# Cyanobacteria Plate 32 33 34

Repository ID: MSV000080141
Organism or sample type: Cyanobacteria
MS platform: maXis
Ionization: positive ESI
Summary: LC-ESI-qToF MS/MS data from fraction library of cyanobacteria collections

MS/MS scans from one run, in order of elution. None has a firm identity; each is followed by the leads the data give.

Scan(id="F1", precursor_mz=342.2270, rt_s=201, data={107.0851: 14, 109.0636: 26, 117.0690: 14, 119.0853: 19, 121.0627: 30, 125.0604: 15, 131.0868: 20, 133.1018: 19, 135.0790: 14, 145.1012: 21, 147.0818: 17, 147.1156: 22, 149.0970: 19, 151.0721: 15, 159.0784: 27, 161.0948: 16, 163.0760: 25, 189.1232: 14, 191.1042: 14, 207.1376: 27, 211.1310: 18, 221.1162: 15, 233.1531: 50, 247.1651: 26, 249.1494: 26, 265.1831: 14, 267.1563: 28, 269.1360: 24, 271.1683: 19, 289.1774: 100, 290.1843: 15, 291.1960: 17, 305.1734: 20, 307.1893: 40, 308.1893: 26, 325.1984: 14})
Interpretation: Tentative composition C18H32NO5+. Another ion of the same compound would help confirm this.

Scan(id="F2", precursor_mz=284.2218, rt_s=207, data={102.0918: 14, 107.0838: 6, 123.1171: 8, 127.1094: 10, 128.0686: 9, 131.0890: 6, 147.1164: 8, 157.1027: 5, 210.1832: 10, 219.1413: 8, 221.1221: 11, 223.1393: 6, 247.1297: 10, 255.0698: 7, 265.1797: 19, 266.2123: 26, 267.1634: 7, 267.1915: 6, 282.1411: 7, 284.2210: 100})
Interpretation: Tentative composition C16H30NO3+.

Scan(id="F3", precursor_mz=325.2010, rt_s=209, data={105.0704: (27, "C8H9+"), 107.0485: (18, "C7H7O+"), 107.0846: (19, "C8H11+"), 115.0759: (20, "C6H11O2+"), 121.0647: (17, "C8H9O+"), 123.0802: (20, "C8H11O+"), 125.0970: (20, "C8H13O+"), 129.0694: (17, "C10H9+"), 131.0857: (21, "C10H11+"), 133.0993: 25, 135.0807: (19, "C9H11O+"), 137.0606: (17, "C8H9O2+"), 137.0964: (17, "C9H13O+"), 147.0800: (17, "C10H11O+"), 147.1158: (19, "C11H15+"), 149.0946: 19, 161.0965: (19, "C11H13O+"), 171.1023: (42, "C9H15O3+"), 175.1111: (26, "C12H15O+"), 193.1233: (31, "C12H17O2+"), 211.1330: (22, "C12H19O3+"), 217.1580: (16, "C15H21O+"), 233.1530: (37, "C15H21O2+"), 247.1295: 20, 249.1465: 18, 261.1836: (24, "C17H25O2+"), 271.1679: (25, "C18H23O2+"), 273.1820: 34, 275.2011: 19, 289.1795: (84, "C18H25O3+"), 290.1838: 19, 291.1953: 100, 292.1994: 21, 307.1906: (47, "C18H27O4+"), 308.1941: 21, 325.1988: (37, "precursor")})
Interpretation: Tentative composition C18H29O5+.

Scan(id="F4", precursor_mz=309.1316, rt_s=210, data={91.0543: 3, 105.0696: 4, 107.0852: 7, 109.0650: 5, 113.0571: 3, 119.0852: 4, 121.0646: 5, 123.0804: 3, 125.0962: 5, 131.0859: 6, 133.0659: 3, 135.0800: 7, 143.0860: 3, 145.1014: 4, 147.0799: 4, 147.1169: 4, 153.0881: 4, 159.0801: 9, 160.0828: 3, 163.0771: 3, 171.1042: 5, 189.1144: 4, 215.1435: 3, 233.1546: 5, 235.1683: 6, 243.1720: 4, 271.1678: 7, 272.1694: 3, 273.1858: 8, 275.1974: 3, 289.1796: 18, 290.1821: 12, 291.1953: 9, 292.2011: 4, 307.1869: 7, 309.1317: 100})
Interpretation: Tentative composition C14H22NaO6+. This spectrum alone may not be enough to confirm it.

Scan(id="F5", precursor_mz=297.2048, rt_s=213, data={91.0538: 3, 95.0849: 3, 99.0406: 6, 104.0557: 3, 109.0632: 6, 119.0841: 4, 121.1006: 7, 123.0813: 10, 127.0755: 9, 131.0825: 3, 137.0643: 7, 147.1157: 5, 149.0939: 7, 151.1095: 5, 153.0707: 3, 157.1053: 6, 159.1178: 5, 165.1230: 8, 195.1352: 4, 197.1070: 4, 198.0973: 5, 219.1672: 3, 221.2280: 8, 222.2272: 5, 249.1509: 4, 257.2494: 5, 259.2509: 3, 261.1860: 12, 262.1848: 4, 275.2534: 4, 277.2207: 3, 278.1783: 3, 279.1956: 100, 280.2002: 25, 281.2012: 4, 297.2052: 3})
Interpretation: Candidate ion formulas, none certain: C17H29O4+, score 0.84. If right, neutral C17H28O4, [M+H]+. If C17H29O4+: main product ions: 279.1956 C17H27O3+, 261.1860 C17H25O2+, 159.1178 C12H15+, 147.1157 C11H15+, 127.0755 C7H11O2+, 123.0813 C8H11O+, 121.1006 C9H13+. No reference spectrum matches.

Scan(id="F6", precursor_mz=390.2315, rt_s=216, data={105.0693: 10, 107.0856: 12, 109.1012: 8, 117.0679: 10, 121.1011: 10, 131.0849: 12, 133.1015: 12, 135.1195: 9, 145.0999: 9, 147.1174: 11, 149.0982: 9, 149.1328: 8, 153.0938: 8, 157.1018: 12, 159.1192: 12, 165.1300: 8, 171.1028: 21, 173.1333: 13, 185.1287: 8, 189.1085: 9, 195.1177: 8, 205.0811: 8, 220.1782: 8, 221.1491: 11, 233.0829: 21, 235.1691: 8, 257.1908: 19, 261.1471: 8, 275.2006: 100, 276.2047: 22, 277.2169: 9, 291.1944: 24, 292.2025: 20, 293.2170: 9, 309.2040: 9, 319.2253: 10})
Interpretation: Fragments with one fitting formula: 173.1333 C13H17+, 157.1018 C12H13+, 149.1328 C11H17+, 147.1174 C11H15+, 133.1015 C10H13+, 131.0849 C10H11+, 121.1011 C9H13+, 109.1012 C8H13+, 107.0856 C8H11+, 105.0693 C8H9+. Candidate ion formulas, none certain: C19H36NO5S+, score 0.41. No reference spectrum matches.

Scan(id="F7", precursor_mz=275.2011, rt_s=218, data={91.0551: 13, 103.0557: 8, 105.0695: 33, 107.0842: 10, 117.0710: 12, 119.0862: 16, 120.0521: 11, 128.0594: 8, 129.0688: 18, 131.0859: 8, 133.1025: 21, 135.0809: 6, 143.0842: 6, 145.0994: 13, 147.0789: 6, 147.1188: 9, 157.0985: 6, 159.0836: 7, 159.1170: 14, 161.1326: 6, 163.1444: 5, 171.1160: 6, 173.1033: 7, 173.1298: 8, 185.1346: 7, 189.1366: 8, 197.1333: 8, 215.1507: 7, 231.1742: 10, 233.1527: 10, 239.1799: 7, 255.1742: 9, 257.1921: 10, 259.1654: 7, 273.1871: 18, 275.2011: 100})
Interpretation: Composition C18H27O2+; not identified further. This scan alone may not settle the call.

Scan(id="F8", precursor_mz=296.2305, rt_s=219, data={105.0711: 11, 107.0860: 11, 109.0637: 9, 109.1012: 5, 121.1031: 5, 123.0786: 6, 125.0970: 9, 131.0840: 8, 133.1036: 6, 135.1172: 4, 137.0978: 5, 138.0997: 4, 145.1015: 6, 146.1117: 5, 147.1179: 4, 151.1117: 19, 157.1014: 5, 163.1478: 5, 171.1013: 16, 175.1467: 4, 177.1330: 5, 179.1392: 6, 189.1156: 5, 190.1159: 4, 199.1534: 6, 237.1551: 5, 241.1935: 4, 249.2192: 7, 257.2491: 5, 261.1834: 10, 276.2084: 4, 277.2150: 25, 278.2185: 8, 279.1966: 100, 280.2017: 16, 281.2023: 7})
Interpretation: No confident formula. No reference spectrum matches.

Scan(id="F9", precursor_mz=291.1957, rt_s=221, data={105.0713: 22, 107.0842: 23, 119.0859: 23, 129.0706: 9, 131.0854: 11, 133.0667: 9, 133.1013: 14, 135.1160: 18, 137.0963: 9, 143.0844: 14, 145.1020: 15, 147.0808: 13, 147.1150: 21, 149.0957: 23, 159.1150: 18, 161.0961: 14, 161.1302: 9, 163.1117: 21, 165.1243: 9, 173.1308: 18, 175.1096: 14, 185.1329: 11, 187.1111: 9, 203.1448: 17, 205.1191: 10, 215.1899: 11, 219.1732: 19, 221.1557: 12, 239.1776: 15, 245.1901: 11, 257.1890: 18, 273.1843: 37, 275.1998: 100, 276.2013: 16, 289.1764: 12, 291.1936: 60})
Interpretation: Tentative composition C16H28NaO3+.

Scan(id="F10", precursor_mz=567.2416, rt_s=233, data={107.0869: 5, 169.1014: (4, "C13H13+"), 221.1275: 5, 269.1123: 6, 275.0847: 6, 303.1926: (5, "C17H28NaO3+"), 323.1469: 20, 324.1546: 6, 341.1215: 9, 395.1662: (5, "C18H28NaO8+"), 567.2408: (100, "precursor")})
Interpretation: Tentative composition C26H40NaO12+.

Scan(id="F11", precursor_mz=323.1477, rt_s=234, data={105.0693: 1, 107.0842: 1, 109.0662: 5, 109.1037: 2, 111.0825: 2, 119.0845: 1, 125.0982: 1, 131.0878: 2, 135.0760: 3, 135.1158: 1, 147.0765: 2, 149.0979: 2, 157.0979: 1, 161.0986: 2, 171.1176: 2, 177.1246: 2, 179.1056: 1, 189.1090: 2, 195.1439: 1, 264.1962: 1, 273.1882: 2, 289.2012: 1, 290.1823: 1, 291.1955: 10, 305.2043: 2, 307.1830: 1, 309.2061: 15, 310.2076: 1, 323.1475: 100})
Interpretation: Fragments with one fitting formula: 171.1176 C13H15+, 105.0693 C8H9+. No confident formula. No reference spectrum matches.

Scan(id="F12", precursor_mz=351.2142, rt_s=235, data={95.0840: 8, 107.0853: (10, "C8H11+"), 119.0823: 9, 121.1000: (9, "C9H13+"), 131.0835: 18, 135.0831: 11, 145.1014: (10, "C11H13+"), 151.1128: 9, 177.1279: (7, "C12H17O+"), 189.0864: 9, 191.1031: (9, "C10H16NaO2+"), 195.1049: 9, 195.1392: (13, "C12H19O2+"), 203.1510: 7, 221.1129: 11, 221.1562: 8, 247.1662: (8, "C14H24NaO2+"), 251.1240: (11, "C12H20NaO4+"), 261.1558: 8, 261.1813: (13, "C15H26NaO2+"), 263.1247: (62, "C13H20NaO4+"), 264.1277: 19, 265.1292: 7, 275.1632: 14, 297.1852: 8, 299.2009: 10, 301.2133: 8, 303.1569: 11, 315.1975: 9, 317.2095: 18, 332.2110: 9, 333.2043: (9, "C18H30NaO4+"), 334.2103: 10, 335.2236: 10, 349.1975: 35, 351.2147: (100, "precursor")})
Interpretation: Tentative composition C18H32NaO5+. Another ion of the same compound would help confirm this.

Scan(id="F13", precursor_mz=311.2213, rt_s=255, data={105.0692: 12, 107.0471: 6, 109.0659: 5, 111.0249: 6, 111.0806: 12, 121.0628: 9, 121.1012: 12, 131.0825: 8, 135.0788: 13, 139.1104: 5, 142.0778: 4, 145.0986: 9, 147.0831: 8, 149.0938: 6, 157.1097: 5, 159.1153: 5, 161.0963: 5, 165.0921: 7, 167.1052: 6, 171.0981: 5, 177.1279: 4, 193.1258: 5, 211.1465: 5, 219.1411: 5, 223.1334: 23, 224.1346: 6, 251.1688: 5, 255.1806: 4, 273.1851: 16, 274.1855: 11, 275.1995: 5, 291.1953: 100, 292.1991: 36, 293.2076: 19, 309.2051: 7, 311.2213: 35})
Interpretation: Composition C18H31O4+; not identified further.

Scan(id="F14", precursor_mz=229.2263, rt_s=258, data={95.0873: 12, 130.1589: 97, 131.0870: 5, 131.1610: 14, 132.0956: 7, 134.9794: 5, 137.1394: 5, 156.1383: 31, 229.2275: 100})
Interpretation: Fragments with one fitting formula: 130.1589 C8H20N+. Candidate ion formulas, none certain: C13H29N2O+, score 0.09. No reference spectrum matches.

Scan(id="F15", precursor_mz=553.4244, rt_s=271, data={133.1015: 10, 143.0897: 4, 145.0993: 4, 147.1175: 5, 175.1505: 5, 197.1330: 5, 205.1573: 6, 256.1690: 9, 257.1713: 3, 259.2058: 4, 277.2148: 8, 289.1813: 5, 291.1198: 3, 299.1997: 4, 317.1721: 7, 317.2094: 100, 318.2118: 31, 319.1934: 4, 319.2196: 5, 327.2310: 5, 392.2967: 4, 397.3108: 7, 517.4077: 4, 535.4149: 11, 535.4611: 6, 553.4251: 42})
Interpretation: Neutral losses: H2O to 535.4149. Fragments with one fitting formula: 147.1175 C11H15+, 133.1015 C10H13+. No confident formula. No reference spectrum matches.

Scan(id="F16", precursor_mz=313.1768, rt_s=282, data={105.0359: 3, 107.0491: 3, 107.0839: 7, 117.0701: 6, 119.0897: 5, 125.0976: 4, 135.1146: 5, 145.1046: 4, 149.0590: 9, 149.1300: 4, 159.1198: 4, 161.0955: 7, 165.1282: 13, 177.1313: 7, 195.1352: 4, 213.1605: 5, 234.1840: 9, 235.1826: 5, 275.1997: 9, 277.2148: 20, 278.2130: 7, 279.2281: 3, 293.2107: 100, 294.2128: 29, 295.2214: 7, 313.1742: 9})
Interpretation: Tentative composition C18H26NaO3+. Another ion of the same compound would help confirm this. Some main peaks are unassigned, so the spectrum may be mixed.
